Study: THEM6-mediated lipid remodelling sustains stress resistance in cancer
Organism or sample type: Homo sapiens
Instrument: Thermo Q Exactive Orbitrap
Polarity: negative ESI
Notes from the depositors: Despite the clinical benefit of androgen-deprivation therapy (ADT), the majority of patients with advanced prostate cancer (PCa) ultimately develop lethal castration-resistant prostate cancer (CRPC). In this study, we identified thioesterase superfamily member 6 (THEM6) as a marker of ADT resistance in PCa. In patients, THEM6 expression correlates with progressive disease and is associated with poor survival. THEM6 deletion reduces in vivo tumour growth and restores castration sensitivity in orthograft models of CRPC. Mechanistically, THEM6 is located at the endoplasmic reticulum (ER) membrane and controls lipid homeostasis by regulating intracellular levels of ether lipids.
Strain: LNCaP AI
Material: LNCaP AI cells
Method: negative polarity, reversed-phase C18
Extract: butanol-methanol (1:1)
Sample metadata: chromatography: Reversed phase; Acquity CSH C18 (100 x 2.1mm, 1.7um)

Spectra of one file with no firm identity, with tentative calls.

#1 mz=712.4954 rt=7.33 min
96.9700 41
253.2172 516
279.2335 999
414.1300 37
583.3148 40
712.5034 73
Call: C39H71NO8P-; most likely C39H72NO8P as [M-H]-. No structure assigned. Class: Glycerophospholipids. Confidence 0.84.
Peaks:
- 96.9700: H2O4P-
- 253.2172: C16H29O2-
- 279.2335: C18H31O2-

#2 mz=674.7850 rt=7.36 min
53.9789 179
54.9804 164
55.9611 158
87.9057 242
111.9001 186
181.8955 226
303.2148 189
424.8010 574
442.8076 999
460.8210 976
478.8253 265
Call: Likely inorganic or metal-containing ion. Confidence 0.80.

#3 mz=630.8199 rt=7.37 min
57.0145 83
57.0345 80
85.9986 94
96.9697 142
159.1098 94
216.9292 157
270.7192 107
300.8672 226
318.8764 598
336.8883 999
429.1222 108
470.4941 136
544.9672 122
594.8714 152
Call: Likely inorganic or metal-containing ion. Confidence 0.80.

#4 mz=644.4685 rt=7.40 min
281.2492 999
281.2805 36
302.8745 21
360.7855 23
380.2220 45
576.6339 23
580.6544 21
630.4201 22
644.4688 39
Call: A weak lead: PE O-30:2, C35H68NO7P, [M-H]-. Confidence 0.93.
Peaks:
- 281.2492: C18H33O2-
- 380.2220: C17H35NO6P-
- 644.4688: precursor

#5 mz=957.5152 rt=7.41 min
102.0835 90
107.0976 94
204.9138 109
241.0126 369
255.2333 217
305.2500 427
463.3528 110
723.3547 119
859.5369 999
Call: Ion formula probably C45H83O17P2-. Confidence 0.51.
Peaks:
- 241.0126: C6H10O8P-
- 255.2333: C16H31O2-
- 305.2500: C20H33O2-
- 859.5369: C45H80O13P- (loss of H3PO4)

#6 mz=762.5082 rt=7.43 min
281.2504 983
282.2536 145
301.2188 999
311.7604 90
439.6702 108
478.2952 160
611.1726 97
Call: C43H73NO8P-; most likely C43H74NO8P as [M-H]-. No structure assigned.

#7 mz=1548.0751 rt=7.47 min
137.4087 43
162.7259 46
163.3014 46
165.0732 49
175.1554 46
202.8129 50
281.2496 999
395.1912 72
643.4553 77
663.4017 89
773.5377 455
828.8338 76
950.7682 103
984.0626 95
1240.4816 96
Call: Ion formula probably C84H157O20P2-.
Peaks:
- 281.2496: C18H33O2-

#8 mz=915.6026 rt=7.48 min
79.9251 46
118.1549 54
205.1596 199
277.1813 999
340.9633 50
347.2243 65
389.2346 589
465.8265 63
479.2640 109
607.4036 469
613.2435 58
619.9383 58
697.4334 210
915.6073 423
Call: Tentatively CC(C)(C)c1cc(CCC(=O)OCC(CO)(COC(=O)CCc2cc(C(C)(C)C)c(O)c(C(C)(C)C)c2)COC(=O)CCc2cc(C(C)(C)C)c(O)c(C(C)(C)C)c2)cc(C(C)(C)C)c1O (C56H84O10, [M-H]-). Class: Benzene and substituted derivatives. Confidence 0.61.
Peaks:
- 205.1596: C14H21O-
- 277.1813: C17H25O3-
- 347.2243: C21H31O4-
- 389.2346: C23H33O5-
- 479.2640: C26H39O8-
- 607.4036: C38H55O6-
- 697.4334: C41H61O9-
- 915.6073: precursor
Structure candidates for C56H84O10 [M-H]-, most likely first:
- CC(C)(C)c1cc(CCC(=O)OCC(CO)(COC(=O)CCc2cc(C(C)(C)C)c(O)c(C(C)(C)C)c2)COC(=O)CCc2cc(C(C)(C)C)c(O)c(C(C)(C)C)c2)cc(C(C)(C)C)c1O: 0.61
- not listed: 0.39

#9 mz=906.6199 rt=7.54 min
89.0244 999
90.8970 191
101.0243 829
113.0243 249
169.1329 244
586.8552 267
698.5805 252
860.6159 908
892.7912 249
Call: Ion formula C47H88NO15-; adduct and structure open.

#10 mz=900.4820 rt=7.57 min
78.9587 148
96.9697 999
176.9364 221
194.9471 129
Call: Reads as salt cluster ion (CH6O10Cl11P2Na12-). Confidence 0.52.

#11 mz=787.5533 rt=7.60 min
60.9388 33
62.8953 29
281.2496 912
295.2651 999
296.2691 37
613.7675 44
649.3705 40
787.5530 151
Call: Ion formula probably C43H80O10P-.
Peaks:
- 281.2496: C18H33O2-
- 295.2651: C19H35O2-
- 787.5530: precursor

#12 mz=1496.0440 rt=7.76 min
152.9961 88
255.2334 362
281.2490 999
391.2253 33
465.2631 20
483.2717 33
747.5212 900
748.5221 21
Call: Ion formula probably C80H153O20P2-.
Peaks:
- 152.9961: C3H6O5P-
- 255.2334: C16H31O2-
- 281.2490: C18H33O2-

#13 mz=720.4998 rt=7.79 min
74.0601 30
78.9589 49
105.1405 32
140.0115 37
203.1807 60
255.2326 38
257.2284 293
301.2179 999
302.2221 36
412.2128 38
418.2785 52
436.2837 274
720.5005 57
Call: A weak lead: PE O-36:6, C41H72NO7P, [M-H]-. Confidence 0.51.
Peaks:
- 78.9589: O3P-
- 203.1807: C15H23-
- 257.2284: C19H29-
- 301.2179: C20H29O2-
- 436.2837: C21H43NO6P-
- 720.5005: precursor

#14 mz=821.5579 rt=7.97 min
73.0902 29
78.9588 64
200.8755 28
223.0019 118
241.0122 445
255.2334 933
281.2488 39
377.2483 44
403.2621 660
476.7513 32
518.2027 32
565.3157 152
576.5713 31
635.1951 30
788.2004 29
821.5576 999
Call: Probably PI O-34:1, C43H83O12P, as [M-H]-. Confidence 0.75.
Peaks:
- 78.9588: O3P-
- 223.0019: C6H8O7P-
- 241.0122: C6H10O8P-
- 255.2334: C16H31O2-
- 281.2488: C18H33O2-
- 403.2621: C21H40O5P-
- 565.3157: C27H50O10P-
- 821.5576: precursor

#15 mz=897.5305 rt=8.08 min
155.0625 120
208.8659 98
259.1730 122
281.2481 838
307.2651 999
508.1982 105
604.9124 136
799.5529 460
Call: Probably PI 36:2, C45H83O13P, as [M+Cl]-. Another ion of the same compound would help confirm this. Confidence 0.89.
Peaks:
- 281.2481: C18H33O2-
- 307.2651: C20H35O2-
- 799.5529: C45H80ClO9- (loss of H3PO4)

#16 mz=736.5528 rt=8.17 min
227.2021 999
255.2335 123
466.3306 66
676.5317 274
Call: Probably PC O-30:0, C38H78NO7P, as [M+HCOO]-. Confidence 0.71.
Peaks:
- 227.2021: C14H27O2-
- 255.2335: C16H31O2-
- 466.3306: C23H49NO6P-
- 676.5317: C37H75NO7P- (loss of C2H4O2)

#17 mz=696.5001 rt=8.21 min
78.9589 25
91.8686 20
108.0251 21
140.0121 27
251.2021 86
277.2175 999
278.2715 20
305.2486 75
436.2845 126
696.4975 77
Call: C39H71NO7P-; most likely C39H72NO7P as [M-H]-. No structure assigned. Class: Glycerophospholipids. Confidence 1.00.
Peaks:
- 251.2021: C16H27O2-
- 277.2175: C18H29O2-
- 305.2486: C20H33O2-
- 436.2845: C21H43NO6P-
- 696.4975: precursor

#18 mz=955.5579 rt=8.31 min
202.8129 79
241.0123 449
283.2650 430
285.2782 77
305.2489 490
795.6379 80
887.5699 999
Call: Ion formula C48H85NaO15P-; adduct and structure open. Class: Glycerophospholipids. Another ion of the same compound would help confirm this. Confidence 0.94.
Peaks:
- 283.2650: C18H35O2-
- 305.2489: C20H33O2-

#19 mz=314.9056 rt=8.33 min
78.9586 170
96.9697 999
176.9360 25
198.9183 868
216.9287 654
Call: Likely inorganic or metal-containing ion. Confidence 0.80.
